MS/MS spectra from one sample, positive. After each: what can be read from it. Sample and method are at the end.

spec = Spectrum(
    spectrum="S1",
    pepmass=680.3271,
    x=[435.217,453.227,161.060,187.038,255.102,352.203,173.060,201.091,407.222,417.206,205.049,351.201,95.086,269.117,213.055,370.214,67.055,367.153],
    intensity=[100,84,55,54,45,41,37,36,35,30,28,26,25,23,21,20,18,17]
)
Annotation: Low-mass fragments fit 95.086 C7H11+. Collision energy 27.5.

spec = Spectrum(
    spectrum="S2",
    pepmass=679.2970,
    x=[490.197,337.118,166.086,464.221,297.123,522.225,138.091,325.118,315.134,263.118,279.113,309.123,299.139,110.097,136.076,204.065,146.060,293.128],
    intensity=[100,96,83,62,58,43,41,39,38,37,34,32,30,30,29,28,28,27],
    label=["C27H28N3O6+","C19H17N2O4+","C9H12NO2+","","C17H17N2O3+","C28H32N3O7+","C8H12NO+","C18H17N2O4+","C17H19N2O4+","C17H15N2O+","C17H15N2O2+","C18H17N2O3+","C17H19N2O3+","C7H12N+","C8H10NO+","C11H10NO3+","C9H8NO+","C18H17N2O2+"]
)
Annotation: [M+H]+ of C35H42N4O10; best candidate, uncertain: Hv-NCC-1, COC(=O)C1C(=O)c2c([nH]c(Cc3[nH]c(C=O)c(C)c3CCO)c2C)C1c1[nH]c(CC2NC(=O)C(C(O)CO)=C2C)c(C)c1CCC(=O)O. Collision energy 27.5.
Chance of each structure for C35H42N4O10 [M+H]+: 0.57 Hv-NCC-1, COC(=O)C1C(=O)c2c([nH]c(Cc3[nH]c(C=O)c(C)c3CCO)c2C)C1c1[nH]c(CC2NC(=O)C(C(O)CO)=C2C)c(C)c1CCC(=O)O; 0.43 none of these

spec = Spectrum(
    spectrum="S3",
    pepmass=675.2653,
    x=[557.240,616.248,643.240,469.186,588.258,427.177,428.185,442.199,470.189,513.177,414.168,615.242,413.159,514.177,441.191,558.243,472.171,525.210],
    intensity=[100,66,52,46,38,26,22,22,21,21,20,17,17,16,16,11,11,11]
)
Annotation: Neutral losses: CH4O to 643.240. Collision energy 27.5.

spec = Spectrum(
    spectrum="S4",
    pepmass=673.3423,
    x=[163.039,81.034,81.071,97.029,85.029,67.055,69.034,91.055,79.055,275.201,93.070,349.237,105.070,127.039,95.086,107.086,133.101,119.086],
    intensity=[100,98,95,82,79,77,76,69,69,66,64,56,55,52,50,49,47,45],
    label=["C9H7O3+","C5H5O+","C6H9+","C5H5O2+","C4H5O2+","C5H7+","C4H5O+","C7H7+","C6H7+","C18H27O2+","C7H9+","C21H33O4+","C8H9+","C6H7O3+","C7H11+","C8H11+","C10H13+","C9H11+"]
)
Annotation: Tentative composition C33H53O14+. Collision energy 27.5.

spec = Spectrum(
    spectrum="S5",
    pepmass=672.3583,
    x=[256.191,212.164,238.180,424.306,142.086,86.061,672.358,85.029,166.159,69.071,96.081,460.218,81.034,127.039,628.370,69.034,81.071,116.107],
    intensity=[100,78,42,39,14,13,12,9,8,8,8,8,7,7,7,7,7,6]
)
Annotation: Tentative formulas, best first: C33H54NO13+ (score 0.57, explains 81%). Assuming C33H54NO13+: main product ions: 628.370 C32H54NO11+, 460.218 C21H34NO10+, 424.306 C24H42NO5+, 256.191 C14H26NO3+, 238.180 C14H24NO2+, 212.164 C12H22NO2+, 166.159 C11H20N+, 127.039 C6H7O3+, 85.029 C4H5O2+, 81.071 C6H9+, 81.034 C5H5O+, 69.071 C5H9+, 69.034 C4H5O+. Collision energy 27.5.

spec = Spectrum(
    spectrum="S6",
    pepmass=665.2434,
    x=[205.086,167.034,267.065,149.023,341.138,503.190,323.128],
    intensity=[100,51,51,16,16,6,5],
    label=["C12H13O3+","C8H7O4+","C16H11O4+","C8H5O3+","C20H21O5+","","C20H19O4+"]
)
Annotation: Tentative composition C32H41O15+. Collision energy 27.5.

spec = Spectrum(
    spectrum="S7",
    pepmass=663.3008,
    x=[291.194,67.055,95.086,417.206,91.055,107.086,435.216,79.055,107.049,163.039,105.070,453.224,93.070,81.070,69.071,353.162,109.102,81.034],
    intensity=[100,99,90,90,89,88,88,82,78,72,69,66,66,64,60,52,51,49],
    label=["","C5H7+","C7H11+","","C7H7+","C8H11+","","C6H7+","C7H7O+","C9H7O3+","C8H9+","","C7H9+","C6H9+","C5H9+","","C8H13+","C5H5O+"]
)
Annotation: Ion formula C34H47O13+; adduct and structure open. Collision energy 27.5.

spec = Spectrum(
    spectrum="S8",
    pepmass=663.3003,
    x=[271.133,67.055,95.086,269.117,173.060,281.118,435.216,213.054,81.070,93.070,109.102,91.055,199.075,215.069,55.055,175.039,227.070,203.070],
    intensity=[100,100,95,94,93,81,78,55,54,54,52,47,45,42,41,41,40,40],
    label=["C17H19O3+","C5H7+","C7H11+","C17H17O3+","C11H9O2+","C18H17O3+","","C13H9O3+","C6H9+","C7H9+","C8H13+","C7H7+","C13H11O2+","","C4H7+","C10H7O3+","C14H11O3+","C12H11O3+"]
)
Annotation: Tentative composition C34H47O13+. Collision energy 27.5.

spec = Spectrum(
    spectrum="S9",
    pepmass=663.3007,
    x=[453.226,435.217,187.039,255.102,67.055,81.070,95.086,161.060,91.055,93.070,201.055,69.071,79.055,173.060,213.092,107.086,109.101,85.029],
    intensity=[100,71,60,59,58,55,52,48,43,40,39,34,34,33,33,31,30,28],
    label=["","C27H31O5+","C11H7O3+","C16H15O3+","C5H7+","C6H9+","C7H11+","C10H9O2+","C7H7+","C7H9+","C12H9O3+","C5H9+","C6H7+","C11H9O2+","C14H13O2+","C8H11+","C8H13+","C4H5O2+"]
)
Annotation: Tentative composition C34H47O13+. Collision energy 27.5.

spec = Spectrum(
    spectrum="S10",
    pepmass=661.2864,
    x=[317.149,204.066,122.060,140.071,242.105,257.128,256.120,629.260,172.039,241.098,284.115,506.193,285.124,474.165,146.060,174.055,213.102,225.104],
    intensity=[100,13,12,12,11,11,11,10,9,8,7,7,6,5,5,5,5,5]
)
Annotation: Neutral losses: CH4O to 629.260. Low-mass fragments fit 140.071 C7H10NO2+, 122.060 C7H8NO+. Collision energy 27.5.

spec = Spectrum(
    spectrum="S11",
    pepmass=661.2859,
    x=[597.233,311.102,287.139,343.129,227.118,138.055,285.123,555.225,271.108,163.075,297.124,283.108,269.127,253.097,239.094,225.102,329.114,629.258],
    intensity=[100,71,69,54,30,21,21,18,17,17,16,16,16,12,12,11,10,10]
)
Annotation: Low-mass fragments fit 138.055 C7H8NO2+. Collision energy 27.5.

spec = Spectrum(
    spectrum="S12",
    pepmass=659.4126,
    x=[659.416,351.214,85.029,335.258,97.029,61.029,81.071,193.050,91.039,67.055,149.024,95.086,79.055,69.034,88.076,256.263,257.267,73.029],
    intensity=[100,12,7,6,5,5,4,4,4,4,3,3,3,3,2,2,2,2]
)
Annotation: Low-mass fragments fit 97.029 C5H5O2+, 91.039 C3H7O3+, 88.076 C4H10NO+, 85.029 C4H5O2+, 73.029 C3H5O2+. Collision energy 27.5.

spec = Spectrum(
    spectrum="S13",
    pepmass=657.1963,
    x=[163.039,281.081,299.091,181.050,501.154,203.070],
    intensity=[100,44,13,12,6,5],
    label=["C9H7O3+","C17H13O4+","C17H15O5+","C9H9O4+","C29H25O8+","C12H11O3+"]
)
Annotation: Tentative composition C36H33O12+. Collision energy 27.5.

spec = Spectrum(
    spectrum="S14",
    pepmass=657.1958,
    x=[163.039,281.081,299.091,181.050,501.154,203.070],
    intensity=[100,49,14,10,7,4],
    label=["C9H7O3+","C17H13O4+","C17H15O5+","C9H9O4+","C29H25O8+","C12H11O3+"]
)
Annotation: Tentative composition C36H33O12+. Collision energy 27.5.

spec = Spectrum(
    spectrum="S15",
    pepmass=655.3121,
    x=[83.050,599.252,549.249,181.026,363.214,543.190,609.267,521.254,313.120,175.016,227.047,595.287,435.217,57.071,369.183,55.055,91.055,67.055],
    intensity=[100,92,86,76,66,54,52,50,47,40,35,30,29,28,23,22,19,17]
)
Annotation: Neutral losses: C4H8 to 599.252. Low-mass fragments fit 91.055 C7H7+. Possible markers: 91.055 (benzyl or tropylium). Collision energy 27.5.

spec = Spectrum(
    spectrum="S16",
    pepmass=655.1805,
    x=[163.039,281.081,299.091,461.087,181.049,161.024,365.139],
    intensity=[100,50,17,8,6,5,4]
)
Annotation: Tentative formulas, best first: C36H31O12+ (score 0.90, explains 86%). The first would be C36H30O12 as [M+H]+. Assuming C36H31O12+: main product ions: 461.087 C25H17O9+, 365.139 C22H21O5+, 299.091 C17H15O5+, 281.081 C17H13O4+, 181.049 C9H9O4+, 163.039 C9H7O3+, 161.024 C9H5O3+. Collision energy 27.5.

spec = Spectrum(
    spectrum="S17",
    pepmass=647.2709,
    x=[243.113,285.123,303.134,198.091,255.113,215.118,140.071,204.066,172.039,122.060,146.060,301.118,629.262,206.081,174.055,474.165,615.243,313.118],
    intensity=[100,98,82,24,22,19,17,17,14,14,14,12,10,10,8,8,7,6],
    label=["C14H15N2O2+","C16H17N2O3+","C16H19N2O4+","C13H12NO+","C15H15N2O2+","C13H15N2O+","C7H10NO2+","C11H10NO3+","C10H6NO2+","C7H8NO+","C9H8NO+","C16H17N2O4+","C34H37N4O8+ (H2O lost)","C11H12NO3+","C10H8NO2+","","","C17H17N2O4+"]
)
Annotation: Tentative composition C34H39N4O9+. Collision energy 27.5.

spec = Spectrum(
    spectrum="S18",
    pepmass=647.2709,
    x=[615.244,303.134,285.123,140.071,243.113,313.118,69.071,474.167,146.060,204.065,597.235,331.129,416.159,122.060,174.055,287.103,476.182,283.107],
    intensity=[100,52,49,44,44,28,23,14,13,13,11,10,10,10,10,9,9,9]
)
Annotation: Low-mass fragments fit 140.071 C7H10NO2+, 122.060 C7H8NO+. Collision energy 27.5.

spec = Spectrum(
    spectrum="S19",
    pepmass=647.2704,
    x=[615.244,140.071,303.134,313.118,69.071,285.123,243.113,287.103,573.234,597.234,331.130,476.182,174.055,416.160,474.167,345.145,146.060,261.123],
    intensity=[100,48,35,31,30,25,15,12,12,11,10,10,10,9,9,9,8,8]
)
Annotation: Neutral losses: CH4O to 615.244. Low-mass fragments fit 146.060 C9H8NO+, 140.071 C7H10NO2+. Collision energy 27.5.

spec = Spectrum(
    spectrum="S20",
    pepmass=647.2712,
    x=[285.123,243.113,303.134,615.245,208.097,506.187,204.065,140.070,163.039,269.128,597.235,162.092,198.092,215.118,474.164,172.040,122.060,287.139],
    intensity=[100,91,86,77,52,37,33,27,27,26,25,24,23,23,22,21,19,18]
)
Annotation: Low-mass fragments fit 140.070 C7H10NO2+, 122.060 C7H8NO+. Collision energy 27.5.

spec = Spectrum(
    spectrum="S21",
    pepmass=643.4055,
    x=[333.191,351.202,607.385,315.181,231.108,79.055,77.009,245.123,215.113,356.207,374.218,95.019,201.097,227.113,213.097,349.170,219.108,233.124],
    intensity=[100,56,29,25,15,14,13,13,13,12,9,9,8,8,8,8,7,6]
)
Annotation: Neutral losses: 2 H2O to 607.385. Collision energy 27.5.

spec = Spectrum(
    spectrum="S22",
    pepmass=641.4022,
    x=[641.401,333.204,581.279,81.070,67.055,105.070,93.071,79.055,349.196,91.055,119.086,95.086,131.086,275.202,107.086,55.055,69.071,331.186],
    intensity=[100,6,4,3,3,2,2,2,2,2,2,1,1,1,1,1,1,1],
    label=["C36H58NaO8+ precursor","C18H30NaO4+","","C6H9+","C5H7+","C8H9+","C7H9+","C6H7+","C27H25+","C7H7+","C9H11+","C7H11+","C10H11+","C18H27O2+","C8H11+","C4H7+","C5H9+",""]
)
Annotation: Tentative composition C36H58NaO8+. Collision energy 27.5.

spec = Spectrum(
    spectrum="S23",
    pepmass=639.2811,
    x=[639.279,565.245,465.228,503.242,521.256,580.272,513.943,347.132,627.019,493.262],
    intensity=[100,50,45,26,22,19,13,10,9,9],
    label=["C36H39N4O7+ precursor","C33H33N4O5+ (C3H6O2 lost)","","C29H33N3O5+•","C32H33N4O3+","","","","","C33H35NO3+•"]
)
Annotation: Tentative composition C36H39N4O7+. Collision energy 27.5.

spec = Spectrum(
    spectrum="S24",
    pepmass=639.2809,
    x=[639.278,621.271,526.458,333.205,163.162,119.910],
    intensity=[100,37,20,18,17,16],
    label=["C36H39N4O7+ precursor","C36H37N4O6+ (H2O lost)","","C18H27N3O3+•","",""]
)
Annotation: Tentative composition C36H39N4O7+. Collision energy 27.5.

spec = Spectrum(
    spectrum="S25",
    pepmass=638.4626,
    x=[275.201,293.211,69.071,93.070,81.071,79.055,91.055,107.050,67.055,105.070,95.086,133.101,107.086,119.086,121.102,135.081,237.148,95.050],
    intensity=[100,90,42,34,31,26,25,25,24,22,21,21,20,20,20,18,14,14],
    label=["C18H27O2+","C18H29O3+","C5H9+","C7H9+","C6H9+","C6H7+","C7H7+","C7H7O+","C5H7+","C8H9+","C7H11+","C10H13+","C8H11+","C9H11+","C9H13+","C9H11O+","C14H21O3+","C6H7O+"]
)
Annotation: Likely formula C36H60O8 ([M+NH4]+, ion C36H64NO8+). Collision energy 27.5.

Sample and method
Species named by the depositors: Morus alba
Mass spectrometer: Q Exactive
Study: Reference metabolome of Morus alba, several tissues, redundant spectra removed
